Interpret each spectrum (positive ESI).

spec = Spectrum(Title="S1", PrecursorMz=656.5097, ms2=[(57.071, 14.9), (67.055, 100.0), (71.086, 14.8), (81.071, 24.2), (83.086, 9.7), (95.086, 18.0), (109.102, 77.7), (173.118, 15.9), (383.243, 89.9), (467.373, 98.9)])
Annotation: Likely formula C37H66O8 ([M+NH4]+, ion C37H70NO8+). CE 27.5.
Annotated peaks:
  467.373 C28H51O5+
  383.243 C21H35O6+
  173.118 C9H17O3+
  109.102 C8H13+
  95.086 C7H11+
  83.086 C6H11+
  81.071 C6H9+
  71.086 C5H11+
  67.055 C5H7+
  57.071 C4H9+

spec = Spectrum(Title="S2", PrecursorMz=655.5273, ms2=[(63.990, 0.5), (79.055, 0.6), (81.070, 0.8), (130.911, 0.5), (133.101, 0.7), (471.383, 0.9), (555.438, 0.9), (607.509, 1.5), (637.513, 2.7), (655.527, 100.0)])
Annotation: Best ion formula, uncertain: C40H72NaO5+. CE 27.5.

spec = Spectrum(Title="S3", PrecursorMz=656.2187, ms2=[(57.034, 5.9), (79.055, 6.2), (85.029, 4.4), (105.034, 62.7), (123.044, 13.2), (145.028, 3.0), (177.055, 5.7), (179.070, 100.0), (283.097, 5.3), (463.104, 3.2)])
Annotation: Likely formula C29H34O16 ([M+NH4]+, ion C29H38NO16+). CE 27.5.
Annotated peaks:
  283.097 C17H15O4+
  179.070 C10H11O3+
  177.055 C10H9O3+
  123.044 C7H7O2+
  105.034 C7H5O+
  85.029 C4H5O2+
  79.055 C6H7+
  57.034 C3H5O+

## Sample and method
Study organism: Bassia scoparia
Mass spectrometer: Q Exactive
Dataset: Reference metabolome of Bassia scoparia, several tissues, redundant spectra removed
